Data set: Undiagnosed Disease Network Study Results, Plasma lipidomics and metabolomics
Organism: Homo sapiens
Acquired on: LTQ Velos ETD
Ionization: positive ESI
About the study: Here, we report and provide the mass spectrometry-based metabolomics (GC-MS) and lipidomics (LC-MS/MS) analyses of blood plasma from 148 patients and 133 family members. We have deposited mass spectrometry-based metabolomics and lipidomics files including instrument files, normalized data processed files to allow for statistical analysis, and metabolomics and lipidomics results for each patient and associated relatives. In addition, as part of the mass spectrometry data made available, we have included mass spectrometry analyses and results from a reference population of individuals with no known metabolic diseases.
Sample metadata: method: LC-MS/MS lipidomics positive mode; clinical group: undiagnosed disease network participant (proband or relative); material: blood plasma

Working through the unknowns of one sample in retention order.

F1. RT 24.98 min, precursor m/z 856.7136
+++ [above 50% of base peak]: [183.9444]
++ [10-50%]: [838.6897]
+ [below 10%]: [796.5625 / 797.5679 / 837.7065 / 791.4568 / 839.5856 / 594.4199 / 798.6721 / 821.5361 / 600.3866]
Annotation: Ion formula probably C50H99NO7P+. This scan alone may not settle the call. Some main peaks are unassigned, so the spectrum may be mixed.

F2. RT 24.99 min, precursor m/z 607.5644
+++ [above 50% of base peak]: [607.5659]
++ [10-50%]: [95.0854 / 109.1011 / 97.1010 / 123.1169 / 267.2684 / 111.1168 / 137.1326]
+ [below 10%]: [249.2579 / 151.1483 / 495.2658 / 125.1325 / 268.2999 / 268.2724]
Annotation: The ion is C39H75O4+. Likely class: Glycerolipids.
Fragment ions: 95.0854: C7H11+; 97.1010: C7H13+; 109.1011: C8H13+; 111.1168: C8H15+; 123.1169: C9H15+; 125.1325: C9H17+; 137.1326: C10H17+; 151.1483: C11H19+; 249.2579: C18H33+; 267.2684: C18H35O+; 607.5659: C39H75O4+ precursor

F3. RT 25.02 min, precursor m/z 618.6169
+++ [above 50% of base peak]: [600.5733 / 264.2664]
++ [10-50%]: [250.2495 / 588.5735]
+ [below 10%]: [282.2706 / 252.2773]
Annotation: The ion is C41H80NO2+. This scan alone may not settle the call. Some main peaks are unassigned, so the spectrum may be mixed.

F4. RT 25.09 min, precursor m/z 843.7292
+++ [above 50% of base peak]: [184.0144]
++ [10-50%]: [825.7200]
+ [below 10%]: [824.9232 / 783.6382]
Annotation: Ion formula probably C49H100N2O6P+.

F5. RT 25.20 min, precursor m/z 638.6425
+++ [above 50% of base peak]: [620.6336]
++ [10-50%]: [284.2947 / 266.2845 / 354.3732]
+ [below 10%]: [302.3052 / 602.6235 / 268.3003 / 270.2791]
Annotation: Likely the lipid Cer 41:0;O2 (C41H83NO3, [M+H]+).
Fragment ions: 266.2845: C18H36N+; 284.2947: C18H38NO+; 302.3052: C18H40NO2+; 354.3732: C23H48NO+; 602.6235: C41H80NO+ (2 H2O lost); 620.6336: C41H82NO2+ (H2O lost)

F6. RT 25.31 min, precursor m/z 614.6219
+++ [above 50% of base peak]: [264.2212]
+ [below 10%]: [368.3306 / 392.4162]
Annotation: The ion is C42H80NO+. This scan alone may not settle the call. Some main peaks are unassigned, so the spectrum may be mixed.

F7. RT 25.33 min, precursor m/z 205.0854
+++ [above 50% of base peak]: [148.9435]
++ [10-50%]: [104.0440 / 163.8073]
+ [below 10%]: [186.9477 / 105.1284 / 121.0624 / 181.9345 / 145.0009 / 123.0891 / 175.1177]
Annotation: The ion is C12H13O3+. This scan alone may not settle the call. Some main peaks are unassigned, so the spectrum may be mixed.

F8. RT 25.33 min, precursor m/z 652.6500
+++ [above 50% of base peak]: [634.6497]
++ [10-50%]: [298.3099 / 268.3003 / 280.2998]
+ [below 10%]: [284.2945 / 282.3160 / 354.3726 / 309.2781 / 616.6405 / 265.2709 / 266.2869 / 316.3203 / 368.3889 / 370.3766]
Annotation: Ion formula probably C42H84NO3+. The selected precursor is its M+2 isotope peak.

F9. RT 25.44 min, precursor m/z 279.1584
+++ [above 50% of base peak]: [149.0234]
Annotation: C16H23O4+; most likely C16H22O4 as [M+H]+. No structure assigned. Likely class: Benzene and substituted derivatives.
Fragment ions: 149.0234: C8H5O3+
Chance of each structure for C16H22O4 [M+H]+: Dibutyl phthalate, CCCCOC(=O)c1ccccc1C(=O)OCCCC (27%); Diisobutyl phthalate, CC(C)COC(=O)c1ccccc1C(=O)OCC(C)C (7%); Octyl hydrogen phthalate, CCCCCCCCOC(=O)c1ccccc1C(=O)O (6%); other (60%)

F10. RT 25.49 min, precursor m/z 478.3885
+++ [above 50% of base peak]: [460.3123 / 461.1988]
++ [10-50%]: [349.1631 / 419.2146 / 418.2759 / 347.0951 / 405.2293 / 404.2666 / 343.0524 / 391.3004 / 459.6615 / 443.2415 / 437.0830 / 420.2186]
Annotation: Ion formula probably C29H52NO4+. This scan alone may not settle the call. Some main peaks are unassigned, so the spectrum may be mixed.

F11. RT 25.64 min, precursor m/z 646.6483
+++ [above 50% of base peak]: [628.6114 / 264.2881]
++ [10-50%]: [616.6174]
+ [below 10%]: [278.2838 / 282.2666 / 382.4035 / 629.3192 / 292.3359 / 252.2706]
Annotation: The ion is C43H84NO2+. This scan alone may not settle the call.

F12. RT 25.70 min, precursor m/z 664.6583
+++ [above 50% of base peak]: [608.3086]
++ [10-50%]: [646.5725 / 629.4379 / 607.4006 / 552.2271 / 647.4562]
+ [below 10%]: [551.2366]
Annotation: Ion formula probably C43H86NO3+. Some main peaks are unassigned, so the spectrum may be mixed.

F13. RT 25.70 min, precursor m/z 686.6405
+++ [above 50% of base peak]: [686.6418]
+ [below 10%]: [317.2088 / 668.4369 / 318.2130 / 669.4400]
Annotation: Ion formula probably C45H84NO3+. This scan alone may not settle the call.

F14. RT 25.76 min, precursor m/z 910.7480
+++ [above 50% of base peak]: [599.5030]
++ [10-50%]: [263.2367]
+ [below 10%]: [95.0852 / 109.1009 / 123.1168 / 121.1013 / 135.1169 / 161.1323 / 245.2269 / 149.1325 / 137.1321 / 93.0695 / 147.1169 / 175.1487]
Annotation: Ion formula probably C57H100NO7+.
Fragment ions: 95.0852: C7H11+; 109.1009: C8H13+; 121.1013: C9H13+; 123.1168: C9H15+; 135.1169: C10H15+; 263.2367: C18H31O+; 599.5030: C39H67O4+

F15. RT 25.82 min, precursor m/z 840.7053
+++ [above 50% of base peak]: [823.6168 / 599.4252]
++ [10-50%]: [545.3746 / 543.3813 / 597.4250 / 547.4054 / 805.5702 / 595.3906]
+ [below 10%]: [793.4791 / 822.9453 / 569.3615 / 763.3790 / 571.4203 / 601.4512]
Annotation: Ion formula probably C53H94NO6+. This scan alone may not settle the call. Some main peaks are unassigned, so the spectrum may be mixed.

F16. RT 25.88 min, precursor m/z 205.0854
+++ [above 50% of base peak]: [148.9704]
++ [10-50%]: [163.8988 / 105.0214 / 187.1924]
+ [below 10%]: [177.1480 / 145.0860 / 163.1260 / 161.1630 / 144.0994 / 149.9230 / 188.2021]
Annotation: Ion formula probably C12H13O3+. This scan alone may not settle the call. Some main peaks are unassigned, so the spectrum may be mixed.

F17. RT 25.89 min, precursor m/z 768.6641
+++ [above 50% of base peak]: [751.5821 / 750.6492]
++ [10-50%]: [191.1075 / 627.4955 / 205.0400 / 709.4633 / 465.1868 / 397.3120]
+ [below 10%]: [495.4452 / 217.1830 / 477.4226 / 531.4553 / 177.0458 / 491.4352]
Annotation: Ion formula probably C53H86NO2+. This scan alone may not settle the call.

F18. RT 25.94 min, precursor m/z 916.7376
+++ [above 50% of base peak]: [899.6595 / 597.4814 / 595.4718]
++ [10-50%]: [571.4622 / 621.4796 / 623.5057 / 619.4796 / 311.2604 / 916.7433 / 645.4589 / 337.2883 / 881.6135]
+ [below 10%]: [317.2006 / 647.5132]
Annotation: Ion formula probably C59H98NO6+.

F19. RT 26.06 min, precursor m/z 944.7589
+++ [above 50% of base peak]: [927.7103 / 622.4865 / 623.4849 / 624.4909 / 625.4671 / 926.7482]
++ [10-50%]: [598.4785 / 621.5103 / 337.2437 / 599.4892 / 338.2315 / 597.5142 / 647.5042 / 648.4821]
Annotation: Ion formula probably C61H100NO6+. The selected precursor is its M+2 isotope peak.

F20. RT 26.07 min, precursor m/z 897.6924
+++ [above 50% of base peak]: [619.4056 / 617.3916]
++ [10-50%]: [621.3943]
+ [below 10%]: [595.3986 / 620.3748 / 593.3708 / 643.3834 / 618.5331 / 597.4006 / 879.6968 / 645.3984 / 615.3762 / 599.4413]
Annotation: The ion is C57H94NaO6+. This scan alone may not settle the call. Some main peaks are unassigned, so the spectrum may be mixed.

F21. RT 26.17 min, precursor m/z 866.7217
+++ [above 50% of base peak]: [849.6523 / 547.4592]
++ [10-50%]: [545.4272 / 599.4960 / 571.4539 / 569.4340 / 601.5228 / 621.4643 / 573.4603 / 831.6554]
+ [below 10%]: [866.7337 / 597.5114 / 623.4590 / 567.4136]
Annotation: Ion formula probably C55H96NO6+. Some main peaks are unassigned, so the spectrum may be mixed.

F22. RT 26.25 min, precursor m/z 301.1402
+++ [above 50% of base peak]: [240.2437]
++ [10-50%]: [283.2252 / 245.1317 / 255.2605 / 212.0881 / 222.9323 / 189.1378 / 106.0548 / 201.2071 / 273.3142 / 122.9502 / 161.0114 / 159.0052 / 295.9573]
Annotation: Ion formula probably C16H22NaO4+. This scan alone may not settle the call.

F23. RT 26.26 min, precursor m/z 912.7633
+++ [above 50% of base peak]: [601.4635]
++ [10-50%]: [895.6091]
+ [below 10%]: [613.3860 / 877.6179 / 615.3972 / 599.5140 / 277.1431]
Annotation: Ion formula probably C57H102NO7+. This scan alone may not settle the call. Some main peaks are unassigned, so the spectrum may be mixed.

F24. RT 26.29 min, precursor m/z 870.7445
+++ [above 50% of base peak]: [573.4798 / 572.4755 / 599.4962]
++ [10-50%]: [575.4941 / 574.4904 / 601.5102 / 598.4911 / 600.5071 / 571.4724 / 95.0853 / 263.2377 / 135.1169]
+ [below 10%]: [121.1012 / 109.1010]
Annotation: Ion formula probably C55H98NO6+. The selected precursor is its M+2 isotope peak.

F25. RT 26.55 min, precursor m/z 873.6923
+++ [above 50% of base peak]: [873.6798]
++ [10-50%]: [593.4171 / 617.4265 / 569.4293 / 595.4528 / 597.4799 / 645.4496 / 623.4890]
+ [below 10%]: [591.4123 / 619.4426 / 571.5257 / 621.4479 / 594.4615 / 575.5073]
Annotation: Ion formula probably C55H94NaO6+. This scan alone may not settle the call.

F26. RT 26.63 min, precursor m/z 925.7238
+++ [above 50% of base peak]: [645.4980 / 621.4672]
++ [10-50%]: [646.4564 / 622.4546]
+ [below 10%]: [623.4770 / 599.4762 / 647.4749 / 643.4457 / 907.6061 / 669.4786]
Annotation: The ion is C59H98NaO6+. This scan alone may not settle the call.

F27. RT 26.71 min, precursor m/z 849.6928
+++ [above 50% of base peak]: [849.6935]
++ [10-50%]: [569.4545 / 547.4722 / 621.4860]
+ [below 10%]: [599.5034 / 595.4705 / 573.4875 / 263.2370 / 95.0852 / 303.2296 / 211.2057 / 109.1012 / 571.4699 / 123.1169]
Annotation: Ion formula probably C53H94NaO6+.
Fragment ions: 95.0852: C7H11+; 109.1012: C8H13+; 123.1169: C9H15+; 211.2057: C14H27O+; 263.2370: C18H31O+; 303.2296: C18H32NaO2+; 547.4722: C35H63O4+; 599.5034: C39H67O4+; 621.4860: C39H66NaO4+; 849.6935: C53H94NaO6+ precursor

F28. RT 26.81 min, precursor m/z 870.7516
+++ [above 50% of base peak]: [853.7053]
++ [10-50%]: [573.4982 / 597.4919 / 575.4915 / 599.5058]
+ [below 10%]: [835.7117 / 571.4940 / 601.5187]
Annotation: The ion is C55H100NO6+.

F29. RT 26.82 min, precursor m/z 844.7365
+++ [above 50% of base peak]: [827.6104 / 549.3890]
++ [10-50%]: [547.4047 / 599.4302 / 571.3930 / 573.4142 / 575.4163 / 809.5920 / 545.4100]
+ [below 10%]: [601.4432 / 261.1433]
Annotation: Ion formula probably C53H98NO6+. This scan alone may not settle the call. Some main peaks are unassigned, so the spectrum may be mixed.
